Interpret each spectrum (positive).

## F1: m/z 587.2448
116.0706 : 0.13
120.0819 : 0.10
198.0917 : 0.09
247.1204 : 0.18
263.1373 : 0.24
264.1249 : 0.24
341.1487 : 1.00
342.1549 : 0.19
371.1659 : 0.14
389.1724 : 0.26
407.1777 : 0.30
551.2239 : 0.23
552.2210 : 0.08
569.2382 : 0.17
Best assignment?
Tentative composition C26H39N2O13+. Estimated probability 0.61. Observed at 173 s.
Peak assignments: 551.2239 C26H35N2O11+; 407.1777 C14H31O13+; 389.1724 C20H25N2O6+; 371.1659 C13H27N2O10+; 341.1487 C16H23NO7+•; 264.1249 C17H16N2O+•; 247.1204 C14H17NO3+•; 198.0917 C13H12NO+; 116.0706 C5H10NO2+

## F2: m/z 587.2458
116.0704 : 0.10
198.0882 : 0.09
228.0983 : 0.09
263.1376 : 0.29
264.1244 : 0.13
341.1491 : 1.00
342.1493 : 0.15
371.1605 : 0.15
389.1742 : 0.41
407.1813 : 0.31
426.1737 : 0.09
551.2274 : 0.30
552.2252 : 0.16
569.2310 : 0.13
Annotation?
Tentative composition C26H39N2O13+. Observed at 174 s.

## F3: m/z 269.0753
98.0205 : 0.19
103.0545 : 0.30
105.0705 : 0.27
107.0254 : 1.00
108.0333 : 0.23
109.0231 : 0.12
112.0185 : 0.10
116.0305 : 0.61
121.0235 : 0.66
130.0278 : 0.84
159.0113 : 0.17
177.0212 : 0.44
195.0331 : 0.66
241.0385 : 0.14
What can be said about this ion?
Fragments with one fitting formula: 103.0545 C8H7+. Observed at 184 s.

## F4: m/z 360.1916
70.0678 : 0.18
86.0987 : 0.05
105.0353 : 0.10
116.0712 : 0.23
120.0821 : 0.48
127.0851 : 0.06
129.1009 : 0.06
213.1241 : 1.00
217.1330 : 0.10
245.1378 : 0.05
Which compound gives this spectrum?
Likely Phe-Pro-Pro, NC(Cc1ccccc1)C(=O)N1CCCC1C(=O)N1CCCC1C(=O)O or a close isomer (C19H25N3O4, [M+H]+). Estimated probability 0.76. Observed at 189 s.
Peak assignments: 217.1330 C13H17N2O+; 213.1241 C10H17N2O3+; 116.0712 C5H10NO2+
Candidates for C19H25N3O4 [M+H]+, with the chance of each: Phe-Pro-Pro, NC(Cc1ccccc1)C(=O)N1CCCC1C(=O)N1CCCC1C(=O)O (0.76); not listed (0.24)

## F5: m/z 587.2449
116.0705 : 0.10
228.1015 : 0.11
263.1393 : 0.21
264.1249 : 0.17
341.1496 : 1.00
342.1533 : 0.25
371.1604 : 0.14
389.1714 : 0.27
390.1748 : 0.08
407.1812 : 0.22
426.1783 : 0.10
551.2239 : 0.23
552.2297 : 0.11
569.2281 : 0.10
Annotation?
Tentative composition C26H39N2O13+. Estimated probability 0.61. Observed at 190 s.
Peak assignments: 551.2239 C26H35N2O11+; 426.1783 C23H26N2O6+•; 407.1812 C20H27N2O7+; 389.1714 C20H25N2O6+; 264.1249 C17H16N2O+•; 263.1393 C14H19N2O3+; 228.1015 C14H14NO2+; 116.0705 C5H10NO2+

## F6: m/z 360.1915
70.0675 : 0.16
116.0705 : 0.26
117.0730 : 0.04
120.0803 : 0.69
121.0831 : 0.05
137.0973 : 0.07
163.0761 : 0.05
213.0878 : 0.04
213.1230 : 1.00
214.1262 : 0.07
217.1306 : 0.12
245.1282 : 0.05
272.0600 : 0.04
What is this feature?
Likely Phe-Pro-Pro, NC(Cc1ccccc1)C(=O)N1CCCC1C(=O)N1CCCC1C(=O)O or a close isomer (C19H25N3O4, [M+H]+). Class: Polypeptides. Estimated probability 0.72. Observed at 205 s.
Peak assignments: 245.1282 C14H17N2O2+; 213.1230 C10H17N2O3+; 213.0878 C9H13N2O4+; 163.0761 C10H11O2+; 120.0803 C8H10N+; 116.0705 C5H10NO2+
Candidates for C19H25N3O4 [M+H]+, with the chance of each: Phe-Pro-Pro, NC(Cc1ccccc1)C(=O)N1CCCC1C(=O)N1CCCC1C(=O)O (0.72); not listed (0.28)

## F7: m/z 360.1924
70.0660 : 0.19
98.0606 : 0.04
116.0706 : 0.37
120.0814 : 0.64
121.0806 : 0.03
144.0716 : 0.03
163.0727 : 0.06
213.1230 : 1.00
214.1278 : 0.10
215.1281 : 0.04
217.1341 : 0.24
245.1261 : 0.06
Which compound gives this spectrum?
Likely Phe-Pro-Pro, NC(Cc1ccccc1)C(=O)N1CCCC1C(=O)N1CCCC1C(=O)O or a close isomer (C19H25N3O4, [M+H]+). Class: Polypeptides. Estimated probability 0.73. Observed at 207 s.
Peak assignments: 217.1341 C13H17N2O+; 213.1230 C10H17N2O3+; 120.0814 C8H10N+; 116.0706 C5H10NO2+; 70.0660 C4H8N+
Candidates for C19H25N3O4 [M+H]+, with the chance of each: Phe-Pro-Pro, NC(Cc1ccccc1)C(=O)N1CCCC1C(=O)N1CCCC1C(=O)O (0.73); not listed (0.27)

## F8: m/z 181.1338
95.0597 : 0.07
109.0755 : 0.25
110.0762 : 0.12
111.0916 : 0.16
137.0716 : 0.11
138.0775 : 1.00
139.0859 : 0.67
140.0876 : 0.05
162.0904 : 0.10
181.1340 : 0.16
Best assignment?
Likely formula C10H16N2O ([M+H]+, ion C10H17N2O+). This scan alone may not settle the call. Estimated probability 0.89. Observed at 241 s.
Peak assignments: 181.1340 C10H17N2O+ precursor; 139.0859 C7H11N2O+; 137.0716 C7H9N2O+; 111.0916 C6H11N2+; 109.0755 C6H9N2+; 95.0597 C5H7N2+

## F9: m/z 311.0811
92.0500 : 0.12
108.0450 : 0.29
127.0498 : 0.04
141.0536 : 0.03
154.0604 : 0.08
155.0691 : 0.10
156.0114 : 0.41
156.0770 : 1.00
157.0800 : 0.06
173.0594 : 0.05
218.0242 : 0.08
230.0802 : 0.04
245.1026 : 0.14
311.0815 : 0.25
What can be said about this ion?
[M+H]+ of C12H14N4O4S, probably Sulfadimethoxine, COc1cc(NS(=O)(=O)c2ccc(N)cc2)nc(OC)n1. Class: Benzene and substituted derivatives. Estimated probability 0.79. Observed at 261 s.
Peak assignments: 311.0815 C12H15N4O4S+ precursor; 245.1026 C12H13N4O2+; 156.0770 C6H10N3O2+ (*Nc1cc(OC)nc(OC)n1); 156.0114 C6H6NO2S+ (*S(=O)(=O)c1ccc(N)cc1); 155.0691 C6H9N3O2+•; 154.0604 C6H8N3O2+ (*Nc1cc(OC)nc(OC)n1); 127.0498 C5H7N2O2+; 108.0450 C6H6NO+; 92.0500 C6H6N+ (*c1ccc(N)cc1)
Candidates for C12H14N4O4S [M+H]+, with the chance of each: Sulfadimethoxine, COc1cc(NS(=O)(=O)c2ccc(N)cc2)nc(OC)n1 (0.79); sulphamoprine, COc1cc(OC)nc(NS(=O)(=O)c2ccc(N)cc2)n1 (0.09); Sulfadoxine, COc1ncnc(NS(=O)(=O)c2ccc(N)cc2)c1OC (0.05); not listed (0.07)

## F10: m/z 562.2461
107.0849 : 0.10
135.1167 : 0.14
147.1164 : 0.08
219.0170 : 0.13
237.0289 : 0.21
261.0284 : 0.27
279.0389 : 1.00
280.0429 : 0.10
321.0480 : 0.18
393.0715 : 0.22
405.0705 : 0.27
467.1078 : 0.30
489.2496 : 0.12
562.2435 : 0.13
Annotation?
Fragments with one fitting formula: 147.1164 C11H15+, 135.1167 C10H15+, 107.0849 C8H11+. Observed at 297 s.

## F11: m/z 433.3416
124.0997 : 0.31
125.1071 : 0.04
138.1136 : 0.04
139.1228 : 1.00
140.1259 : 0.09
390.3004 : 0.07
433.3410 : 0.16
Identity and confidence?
Candidate ion formulas, none certain: C26H45N2O3+ (79% of fragment height). If right, neutral C26H44N2O3, [M+H]+. Assuming C26H45N2O3+: assigned ions: 390.3004 C24H40NO3+, 139.1228 C8H15N2+, 125.1071 C7H13N2+. Observed at 307 s.

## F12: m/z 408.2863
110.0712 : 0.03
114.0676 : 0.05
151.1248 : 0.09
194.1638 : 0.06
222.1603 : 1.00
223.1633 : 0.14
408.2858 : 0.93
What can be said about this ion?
Candidate ion formulas, none certain: C22H38N3O4+ (60% of fragment height). Observed at 316 s.

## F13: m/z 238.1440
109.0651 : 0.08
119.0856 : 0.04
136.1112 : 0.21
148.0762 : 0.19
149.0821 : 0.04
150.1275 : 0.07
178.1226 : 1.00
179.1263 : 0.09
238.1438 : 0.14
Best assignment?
Likely formula C13H19NO3 ([M+H]+, ion C13H20NO3+). Estimated probability 0.85. Observed at 324 s.
Peak assignments: 238.1438 C13H20NO3+ precursor; 178.1226 C11H16NO+; 150.1275 C10H16N+; 148.0762 C9H10NO+; 136.1112 C9H14N+; 109.0651 C7H9O+

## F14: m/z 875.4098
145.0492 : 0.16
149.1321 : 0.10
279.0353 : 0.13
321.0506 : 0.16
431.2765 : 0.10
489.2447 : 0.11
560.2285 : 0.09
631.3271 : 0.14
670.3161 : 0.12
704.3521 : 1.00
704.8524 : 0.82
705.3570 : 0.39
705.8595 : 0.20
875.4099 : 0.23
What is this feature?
Fragments with one fitting formula: 149.1321 C11H17+. Observed at 340 s.

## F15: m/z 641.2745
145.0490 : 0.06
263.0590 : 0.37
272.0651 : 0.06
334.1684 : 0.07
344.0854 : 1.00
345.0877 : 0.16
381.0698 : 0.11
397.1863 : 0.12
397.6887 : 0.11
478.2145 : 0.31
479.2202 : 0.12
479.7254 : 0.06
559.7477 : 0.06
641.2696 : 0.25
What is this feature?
Candidate ion formulas, none certain: C30H45N2O11S+ (81% of fragment height). Observed at 350 s.

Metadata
Source given for the study: food metagenome
Instrument: maXis
Preparation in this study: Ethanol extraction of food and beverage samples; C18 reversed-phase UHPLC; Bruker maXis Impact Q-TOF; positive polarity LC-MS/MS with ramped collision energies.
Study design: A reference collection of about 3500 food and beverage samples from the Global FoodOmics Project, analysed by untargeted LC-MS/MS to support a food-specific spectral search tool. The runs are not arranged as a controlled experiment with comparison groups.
Material: food and beverage
Method: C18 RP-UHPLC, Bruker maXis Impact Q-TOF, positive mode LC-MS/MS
Extract: ethanol
Title: Global Foodomics dataset 3500
